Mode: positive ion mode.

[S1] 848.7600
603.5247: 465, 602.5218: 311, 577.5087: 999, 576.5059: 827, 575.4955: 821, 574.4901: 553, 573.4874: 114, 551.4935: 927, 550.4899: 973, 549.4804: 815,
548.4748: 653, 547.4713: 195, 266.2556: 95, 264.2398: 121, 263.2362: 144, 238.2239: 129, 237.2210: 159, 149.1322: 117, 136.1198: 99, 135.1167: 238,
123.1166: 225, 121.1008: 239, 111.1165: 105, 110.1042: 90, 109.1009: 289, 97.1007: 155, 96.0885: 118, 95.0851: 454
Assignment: Tentative composition C53H100NO6+. What was isolated is the M+2 isotope of that ion. It comes off at 27.0 min.

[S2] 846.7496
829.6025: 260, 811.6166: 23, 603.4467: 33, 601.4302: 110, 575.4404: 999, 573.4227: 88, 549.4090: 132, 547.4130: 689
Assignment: Tentative composition C53H100NO6+. This scan alone may not settle the call. Some main peaks are unassigned, so the spectrum may be mixed. It comes off at 26.9 min.

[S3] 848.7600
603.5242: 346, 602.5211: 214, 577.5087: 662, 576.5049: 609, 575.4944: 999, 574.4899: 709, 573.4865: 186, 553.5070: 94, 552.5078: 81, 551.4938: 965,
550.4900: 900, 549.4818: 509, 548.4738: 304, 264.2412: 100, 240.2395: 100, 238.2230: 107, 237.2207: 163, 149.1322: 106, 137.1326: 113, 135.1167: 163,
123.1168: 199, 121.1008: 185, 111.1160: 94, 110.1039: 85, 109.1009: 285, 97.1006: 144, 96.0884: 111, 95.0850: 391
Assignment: Ion formula C53H100NO6+; adduct and structure open. What was isolated is the M+2 isotope of that ion. It comes off at 27.1 min.

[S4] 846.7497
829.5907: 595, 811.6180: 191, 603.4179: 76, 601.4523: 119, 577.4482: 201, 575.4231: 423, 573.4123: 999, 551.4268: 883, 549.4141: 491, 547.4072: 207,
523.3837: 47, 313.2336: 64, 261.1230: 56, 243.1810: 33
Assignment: Ion formula C53H100NO6+; adduct and structure open. This scan alone may not settle the call. Some main peaks are unassigned, so the spectrum may be mixed. It comes off at 27.2 min.

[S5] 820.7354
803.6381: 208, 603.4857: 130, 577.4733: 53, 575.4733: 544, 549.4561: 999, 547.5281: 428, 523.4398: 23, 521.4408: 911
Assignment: Ion formula C51H98NO6+; adduct and structure open. This scan alone may not settle the call. It comes off at 26.9 min.

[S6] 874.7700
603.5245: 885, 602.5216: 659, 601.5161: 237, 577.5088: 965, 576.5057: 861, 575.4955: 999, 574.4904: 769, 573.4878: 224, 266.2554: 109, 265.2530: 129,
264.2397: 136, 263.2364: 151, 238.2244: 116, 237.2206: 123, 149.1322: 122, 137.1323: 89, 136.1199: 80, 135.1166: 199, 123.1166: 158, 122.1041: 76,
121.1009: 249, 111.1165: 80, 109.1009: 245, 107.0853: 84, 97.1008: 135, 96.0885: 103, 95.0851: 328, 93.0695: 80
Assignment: Ion formula C55H102NO6+; adduct and structure open. What was isolated is the M+2 isotope of that ion. It comes off at 27.0 min.

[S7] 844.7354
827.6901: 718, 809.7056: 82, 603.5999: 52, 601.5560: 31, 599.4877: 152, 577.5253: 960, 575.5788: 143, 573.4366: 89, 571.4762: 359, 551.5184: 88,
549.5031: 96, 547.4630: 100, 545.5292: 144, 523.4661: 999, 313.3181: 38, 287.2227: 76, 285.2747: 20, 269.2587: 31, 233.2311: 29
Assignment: Ion formula C53H98NO6+; adduct and structure open. This scan alone may not settle the call. It comes off at 26.9 min.

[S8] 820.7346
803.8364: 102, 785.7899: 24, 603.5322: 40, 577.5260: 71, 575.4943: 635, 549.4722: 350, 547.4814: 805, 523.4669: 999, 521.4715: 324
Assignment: Ion formula C51H98NO6+; adduct and structure open. This scan alone may not settle the call. It comes off at 27.0 min.

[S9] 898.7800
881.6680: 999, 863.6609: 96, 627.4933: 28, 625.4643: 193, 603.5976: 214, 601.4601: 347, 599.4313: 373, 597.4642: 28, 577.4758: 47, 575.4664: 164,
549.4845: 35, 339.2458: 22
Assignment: Ion formula C57H104NO6+; adduct and structure open. This scan alone may not settle the call. Some main peaks are unassigned, so the spectrum may be mixed. It comes off at 27.2 min.

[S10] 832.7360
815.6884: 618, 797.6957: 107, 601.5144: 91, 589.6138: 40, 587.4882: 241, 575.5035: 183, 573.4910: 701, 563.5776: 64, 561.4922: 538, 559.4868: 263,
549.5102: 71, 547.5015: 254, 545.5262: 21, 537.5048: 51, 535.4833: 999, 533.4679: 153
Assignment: Ion formula C52H98NO6+; adduct and structure open. It comes off at 26.8 min.

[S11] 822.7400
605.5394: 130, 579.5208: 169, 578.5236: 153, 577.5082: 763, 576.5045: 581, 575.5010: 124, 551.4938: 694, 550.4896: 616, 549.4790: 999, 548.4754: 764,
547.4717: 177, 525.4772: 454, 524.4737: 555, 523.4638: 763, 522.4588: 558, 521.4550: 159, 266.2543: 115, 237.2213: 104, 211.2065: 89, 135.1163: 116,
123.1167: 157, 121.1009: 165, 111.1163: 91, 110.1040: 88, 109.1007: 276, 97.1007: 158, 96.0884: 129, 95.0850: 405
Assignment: Tentative composition C51H98NO6+. What was isolated is the M+2 isotope of that ion. It comes off at 27.0 min.

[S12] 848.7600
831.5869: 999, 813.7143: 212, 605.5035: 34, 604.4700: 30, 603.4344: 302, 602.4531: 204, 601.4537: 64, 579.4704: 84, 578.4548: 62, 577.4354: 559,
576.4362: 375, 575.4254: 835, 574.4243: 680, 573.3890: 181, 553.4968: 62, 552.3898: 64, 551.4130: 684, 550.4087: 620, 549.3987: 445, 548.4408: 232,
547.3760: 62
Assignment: Tentative composition C53H100NO6+. What was isolated is the M+2 isotope of that ion. It comes off at 27.1 min.

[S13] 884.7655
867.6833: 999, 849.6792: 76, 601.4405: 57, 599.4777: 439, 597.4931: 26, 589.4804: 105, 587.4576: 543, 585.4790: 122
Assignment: Tentative composition C56H102NO6+. Some main peaks are unassigned, so the spectrum may be mixed. It comes off at 26.9 min.

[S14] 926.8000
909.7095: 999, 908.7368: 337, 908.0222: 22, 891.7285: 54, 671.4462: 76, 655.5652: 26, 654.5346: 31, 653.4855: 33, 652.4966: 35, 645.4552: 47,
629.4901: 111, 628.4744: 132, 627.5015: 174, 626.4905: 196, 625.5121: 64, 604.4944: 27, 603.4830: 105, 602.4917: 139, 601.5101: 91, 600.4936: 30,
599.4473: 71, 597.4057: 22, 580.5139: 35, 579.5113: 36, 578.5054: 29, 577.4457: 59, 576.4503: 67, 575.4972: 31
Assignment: Tentative composition C59H106NO6+. What was isolated is the M+2 isotope of that ion. It comes off at 27.2 min.

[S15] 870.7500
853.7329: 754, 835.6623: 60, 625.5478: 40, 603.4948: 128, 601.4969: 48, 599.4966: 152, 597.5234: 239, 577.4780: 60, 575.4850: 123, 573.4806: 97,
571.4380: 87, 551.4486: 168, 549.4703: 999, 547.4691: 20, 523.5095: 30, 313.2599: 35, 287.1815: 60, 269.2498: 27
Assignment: Tentative composition C55H100NO6+. It comes off at 27.0 min.

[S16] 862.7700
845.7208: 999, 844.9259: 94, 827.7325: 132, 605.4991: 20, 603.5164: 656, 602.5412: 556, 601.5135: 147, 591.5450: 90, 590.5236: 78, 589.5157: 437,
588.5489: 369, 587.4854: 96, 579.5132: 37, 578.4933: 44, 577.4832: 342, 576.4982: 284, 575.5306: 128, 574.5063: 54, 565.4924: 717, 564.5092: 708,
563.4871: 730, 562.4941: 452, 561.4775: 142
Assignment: Tentative composition C54H102NO6+. What was isolated is the M+2 isotope of that ion. It comes off at 27.3 min.

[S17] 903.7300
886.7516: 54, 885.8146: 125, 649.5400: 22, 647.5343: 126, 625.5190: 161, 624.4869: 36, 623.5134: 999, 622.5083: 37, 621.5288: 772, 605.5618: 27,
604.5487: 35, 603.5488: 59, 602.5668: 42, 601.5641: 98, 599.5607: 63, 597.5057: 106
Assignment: Tentative composition C57H98NaO6+. It comes off at 27.1 min.

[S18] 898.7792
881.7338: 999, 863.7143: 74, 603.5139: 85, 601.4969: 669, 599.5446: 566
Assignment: Tentative composition C57H104NO6+. Some main peaks are unassigned, so the spectrum may be mixed. It comes off at 27.1 min.

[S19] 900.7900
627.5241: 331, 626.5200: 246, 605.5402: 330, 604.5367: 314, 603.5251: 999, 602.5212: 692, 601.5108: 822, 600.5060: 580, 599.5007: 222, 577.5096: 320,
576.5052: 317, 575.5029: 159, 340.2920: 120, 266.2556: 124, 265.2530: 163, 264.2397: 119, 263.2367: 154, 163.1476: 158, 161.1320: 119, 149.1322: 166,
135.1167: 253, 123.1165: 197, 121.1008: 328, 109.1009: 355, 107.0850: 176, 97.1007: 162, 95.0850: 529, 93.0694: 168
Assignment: Ion formula C57H104NO6+; adduct and structure open. What was isolated is the M+2 isotope of that ion. It comes off at 27.2 min.

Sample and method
Sample origin: Homo sapiens
Acquired on: LTQ Velos ETD
Run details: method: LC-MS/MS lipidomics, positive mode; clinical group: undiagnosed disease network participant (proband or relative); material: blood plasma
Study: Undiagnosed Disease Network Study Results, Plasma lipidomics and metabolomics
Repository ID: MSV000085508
